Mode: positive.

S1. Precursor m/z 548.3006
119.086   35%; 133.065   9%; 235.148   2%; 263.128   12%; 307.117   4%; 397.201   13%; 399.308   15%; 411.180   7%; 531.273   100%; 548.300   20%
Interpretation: C33H42NO6+; most likely C33H38O6 as [M+NH4]+. No structure assigned. Estimated probability 0.90. It comes off at 133 s.
Fragment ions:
119.086 C9H11+
133.065 C9H9O+
263.128 C15H19O4+
307.117 C16H19O6+
397.201 C24H29O5+
411.180 C24H27O6+
531.273 C33H39O6+ (loss of NH3)
548.300 C33H42NO6+ precursor

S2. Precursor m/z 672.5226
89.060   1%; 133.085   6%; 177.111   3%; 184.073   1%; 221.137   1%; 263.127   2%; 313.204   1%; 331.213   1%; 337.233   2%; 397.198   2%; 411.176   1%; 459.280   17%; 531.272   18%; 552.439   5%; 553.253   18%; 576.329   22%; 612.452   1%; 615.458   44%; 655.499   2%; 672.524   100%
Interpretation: C34H74NO11+; most likely C34H70O11 as [M+NH4]+. No structure assigned. It comes off at 134 s.

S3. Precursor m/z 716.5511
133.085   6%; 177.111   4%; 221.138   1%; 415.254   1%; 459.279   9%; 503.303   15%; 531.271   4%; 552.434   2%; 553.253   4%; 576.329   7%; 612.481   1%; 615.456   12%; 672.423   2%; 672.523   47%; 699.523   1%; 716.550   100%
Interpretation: Ion formula probably C36H78NO12+. It comes off at 134 s.

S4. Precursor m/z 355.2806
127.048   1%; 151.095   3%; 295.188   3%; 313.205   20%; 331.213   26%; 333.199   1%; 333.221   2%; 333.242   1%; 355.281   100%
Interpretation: Ion formula probably C19H40NaO4+. Another ion of the same compound would help confirm this. It comes off at 135 s.

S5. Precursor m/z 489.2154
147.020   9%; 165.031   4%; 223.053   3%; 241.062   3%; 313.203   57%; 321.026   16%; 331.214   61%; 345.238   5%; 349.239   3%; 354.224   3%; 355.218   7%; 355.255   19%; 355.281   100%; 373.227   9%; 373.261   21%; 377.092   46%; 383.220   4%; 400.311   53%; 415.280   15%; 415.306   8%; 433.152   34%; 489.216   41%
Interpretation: Ion formula probably C23H39O7P2+. Another ion of the same compound would help confirm this. It comes off at 136 s.

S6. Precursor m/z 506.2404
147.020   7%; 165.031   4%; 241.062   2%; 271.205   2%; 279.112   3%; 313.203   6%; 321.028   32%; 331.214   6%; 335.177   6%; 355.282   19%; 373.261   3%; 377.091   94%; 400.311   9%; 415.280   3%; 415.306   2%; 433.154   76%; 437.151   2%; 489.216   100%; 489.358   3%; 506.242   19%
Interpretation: C23H42NO7P2+; most likely C23H38O7P2 as [M+NH4]+. No structure assigned. Estimated probability 0.80. It comes off at 136 s.
Structure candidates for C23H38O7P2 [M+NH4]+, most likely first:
0.18 CC(C)(C)c1cc(C(C)(C)C)c(OP2OCC3(CO2)COP(=O)(O)OC3)c(C(C)(C)C)c1 (in silico)
0.82 other
Fragment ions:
147.020 C5H8O3P+
321.028 C11H15O7P2+
331.214 C14H37O4P2+
335.177 C19H28O3P+
355.282 C21H39O4+
377.091 C15H23O7P2+
433.154 C19H31O7P2+ (loss of C4H11N)
489.216 C23H39O7P2+ (loss of NH3)
506.242 C23H42NO7P2+ precursor

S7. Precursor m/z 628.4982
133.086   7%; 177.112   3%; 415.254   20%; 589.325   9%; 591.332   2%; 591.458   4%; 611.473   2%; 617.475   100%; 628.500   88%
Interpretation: C32H70NO10+; most likely C32H66O10 as [M+NH4]+. No structure assigned. It comes off at 137 s.

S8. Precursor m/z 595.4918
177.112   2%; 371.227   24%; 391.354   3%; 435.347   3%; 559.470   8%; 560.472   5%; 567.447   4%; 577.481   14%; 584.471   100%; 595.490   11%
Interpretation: Ion formula C36H67O6+; adduct and structure open. Another ion of the same compound would help confirm this. Some main peaks are unassigned, so the spectrum may be mixed. It comes off at 139 s.

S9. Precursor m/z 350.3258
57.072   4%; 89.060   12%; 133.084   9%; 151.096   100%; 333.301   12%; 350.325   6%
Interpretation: Tentatively 2-[2-(2-tridecoxyethoxy)ethoxy]ethanol, CCCCCCCCCCCCCOCCOCCOCCO or a related isomer (C19H40O4, [M+NH4]+). Class: Organooxygen compounds. Estimated probability 0.50. It comes off at 140 s.
Structure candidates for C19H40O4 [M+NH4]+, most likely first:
0.50 2-[2-(2-tridecoxyethoxy)ethoxy]ethanol, CCCCCCCCCCCCCOCCOCCOCCO
0.50 other
Fragment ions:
151.096 C6H15O4+
333.301 C19H41O4+ (loss of NH3)
350.325 C19H44NO4+ precursor

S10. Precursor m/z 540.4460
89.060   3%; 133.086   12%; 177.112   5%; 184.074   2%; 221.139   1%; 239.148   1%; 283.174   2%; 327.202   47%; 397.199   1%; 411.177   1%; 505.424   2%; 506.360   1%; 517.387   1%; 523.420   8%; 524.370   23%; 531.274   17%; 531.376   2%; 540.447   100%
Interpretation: C28H62NO8+; most likely C28H58O8 as [M+NH4]+. No structure assigned. Estimated probability 0.80. It comes off at 141 s.
Structure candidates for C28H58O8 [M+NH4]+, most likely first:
0.41 CCCCCCCCCCCCCCOCCOCCOCCOCCOCCOCCOCCO
0.06 CCCCCCCCCCCCC(C)OCCOCCOCCOCCOCCOCCOCCO (in silico)
0.53 other
Fragment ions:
327.202 C14H31O8+
523.420 C28H59O8+ (loss of NH3)
540.447 C28H62NO8+ precursor

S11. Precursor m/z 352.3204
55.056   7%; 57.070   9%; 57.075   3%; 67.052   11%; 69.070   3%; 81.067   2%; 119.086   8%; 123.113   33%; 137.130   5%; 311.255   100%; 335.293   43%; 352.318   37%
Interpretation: Ion formula probably C22H42NO2+. A better scan would help confirm this. Some main peaks are unassigned, so the spectrum may be mixed. It comes off at 143 s.

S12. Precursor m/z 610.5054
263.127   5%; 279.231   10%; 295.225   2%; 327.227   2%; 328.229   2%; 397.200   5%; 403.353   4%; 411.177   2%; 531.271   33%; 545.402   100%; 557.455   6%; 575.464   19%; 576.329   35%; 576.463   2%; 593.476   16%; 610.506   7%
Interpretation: Ion formula probably C36H68NO6+. Some main peaks are unassigned, so the spectrum may be mixed. It comes off at 144 s.

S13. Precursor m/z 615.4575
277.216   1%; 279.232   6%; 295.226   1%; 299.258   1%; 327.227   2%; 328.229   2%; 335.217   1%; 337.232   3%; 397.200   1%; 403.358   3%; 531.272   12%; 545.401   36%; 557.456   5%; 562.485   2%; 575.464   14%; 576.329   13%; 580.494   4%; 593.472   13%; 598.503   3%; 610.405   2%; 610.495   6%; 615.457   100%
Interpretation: Ion formula probably C36H64NaO6+. Another ion of the same compound would help confirm this. It comes off at 145 s.

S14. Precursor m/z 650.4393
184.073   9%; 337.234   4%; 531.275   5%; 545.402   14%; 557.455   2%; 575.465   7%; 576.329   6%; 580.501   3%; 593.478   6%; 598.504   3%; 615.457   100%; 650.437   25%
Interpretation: Ion formula probably C33H65NO9P+. A better scan would help confirm this. Some main peaks are unassigned, so the spectrum may be mixed. It comes off at 145 s.

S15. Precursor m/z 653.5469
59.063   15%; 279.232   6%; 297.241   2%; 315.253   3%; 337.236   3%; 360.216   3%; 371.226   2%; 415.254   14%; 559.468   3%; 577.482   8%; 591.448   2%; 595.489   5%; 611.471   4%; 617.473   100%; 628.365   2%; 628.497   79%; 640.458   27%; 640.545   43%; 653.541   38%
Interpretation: Ion formula C38H73N2O6+; adduct and structure open. Another ion of the same compound would help confirm this. Some main peaks are unassigned, so the spectrum may be mixed. It comes off at 147 s.

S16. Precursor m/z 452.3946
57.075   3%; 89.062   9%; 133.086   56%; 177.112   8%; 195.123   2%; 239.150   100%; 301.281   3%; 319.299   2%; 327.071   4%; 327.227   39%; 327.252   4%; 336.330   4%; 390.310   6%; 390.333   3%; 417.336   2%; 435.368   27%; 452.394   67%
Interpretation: Tentatively CCCCCCCCCCCCCCOCCOCCOCCOCCOCCO or a related isomer (C24H50O6, [M+NH4]+). Class: Organooxygen compounds. Estimated probability 0.50. It comes off at 148 s.
Structure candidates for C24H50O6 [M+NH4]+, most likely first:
0.43 CCCCCCCCCCCCCCOCCOCCOCCOCCOCCO
0.05 CCCCCCCCCCCCC(C)OCCOCCOCCOCCOCCO (in silico)
0.52 other
Fragment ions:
239.150 C10H23O6+
435.368 C24H51O6+ (loss of NH3)
452.394 C24H54NO6+ precursor

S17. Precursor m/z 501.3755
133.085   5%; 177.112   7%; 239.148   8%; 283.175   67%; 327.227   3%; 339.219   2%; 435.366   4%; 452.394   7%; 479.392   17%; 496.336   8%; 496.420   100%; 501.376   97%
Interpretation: Ion formula probably C26H54NaO7+. It comes off at 148 s.

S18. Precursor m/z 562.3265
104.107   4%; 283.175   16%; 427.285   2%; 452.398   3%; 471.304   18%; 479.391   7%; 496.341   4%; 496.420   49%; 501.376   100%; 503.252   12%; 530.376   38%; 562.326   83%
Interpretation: Ion formula probably C26H54KNO7P+. Another ion of the same compound would help confirm this. Some main peaks are unassigned, so the spectrum may be mixed. It comes off at 149 s.

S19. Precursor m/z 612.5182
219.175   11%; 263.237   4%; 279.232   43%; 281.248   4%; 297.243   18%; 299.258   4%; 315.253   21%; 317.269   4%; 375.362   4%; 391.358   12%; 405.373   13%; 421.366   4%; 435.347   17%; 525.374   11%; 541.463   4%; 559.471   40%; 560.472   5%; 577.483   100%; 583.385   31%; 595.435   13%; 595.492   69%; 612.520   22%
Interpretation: C36H70NO6+; most likely C36H66O6 as [M+NH4]+. No structure assigned. Estimated probability 0.84. It comes off at 150 s.
Fragment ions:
219.175 C15H23O+
263.237 C18H31O+
279.232 C18H31O2+
297.243 C18H33O3+
315.253 C18H35O4+
391.358 C26H47O2+
405.373 C27H49O2+
559.471 C36H63O4+ (loss of 2 H2O + NH3)
577.483 C36H65O5+ (loss of H2O + NH3)
595.492 C36H67O6+ (loss of NH3)
612.520 C36H70NO6+ precursor

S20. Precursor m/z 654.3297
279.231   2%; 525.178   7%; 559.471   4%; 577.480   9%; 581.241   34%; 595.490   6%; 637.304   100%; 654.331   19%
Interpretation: [M+NH4]+ of C33H50O8P2; best candidate, uncertain: CC(C)(C)c1ccc(OP2(=O)OCC3(CO2)COP(=O)(Oc2ccc(C(C)(C)C)cc2C(C)(C)C)OC3)c(C(C)(C)C)c1. Estimated probability 0.62. It comes off at 150 s.
Structure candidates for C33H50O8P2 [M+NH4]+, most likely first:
0.62 CC(C)(C)c1ccc(OP2(=O)OCC3(CO2)COP(=O)(Oc2ccc(C(C)(C)C)cc2C(C)(C)C)OC3)c(C(C)(C)C)c1
0.38 other
Fragment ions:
525.178 C25H35O8P2+
581.241 C29H43O8P2+ (loss of C4H11N)
637.304 C33H51O8P2+ (loss of NH3)
654.331 C33H54NO8P2+ precursor

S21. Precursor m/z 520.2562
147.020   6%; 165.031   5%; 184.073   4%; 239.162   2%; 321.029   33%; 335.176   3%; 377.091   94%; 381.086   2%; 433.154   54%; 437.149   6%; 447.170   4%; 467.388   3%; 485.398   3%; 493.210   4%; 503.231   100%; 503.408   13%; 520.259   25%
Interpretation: Mass differences fit NH3 to 503.231. Candidate ion formulas, none certain: C28H39KN3O4+ 0.90. If right, neutral C28H39N3O4, [M+K]+. Under C28H39KN3O4+: peaks explained: 503.231 C28H36KN2O4+, 433.154 C23H26KN2O4+, 377.091 C19H18KN2O4+, 321.029 C15H10KN2O4+, 184.073 C7H15KNO2+, 165.031 C7H10KO2+, 147.020 C7H8KO+. It comes off at 153 s.

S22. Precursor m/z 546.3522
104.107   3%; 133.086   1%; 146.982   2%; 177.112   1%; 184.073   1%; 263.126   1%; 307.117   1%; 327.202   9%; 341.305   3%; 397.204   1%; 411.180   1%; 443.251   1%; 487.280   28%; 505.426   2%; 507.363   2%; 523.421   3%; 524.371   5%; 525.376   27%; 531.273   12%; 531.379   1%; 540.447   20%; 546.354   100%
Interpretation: C26H54NNaO7P+; most likely C26H54NO7P as [M+Na]+. No structure assigned. It comes off at 154 s.

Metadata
Organism: Homo sapiens
Run details: material: plasma
Dataset: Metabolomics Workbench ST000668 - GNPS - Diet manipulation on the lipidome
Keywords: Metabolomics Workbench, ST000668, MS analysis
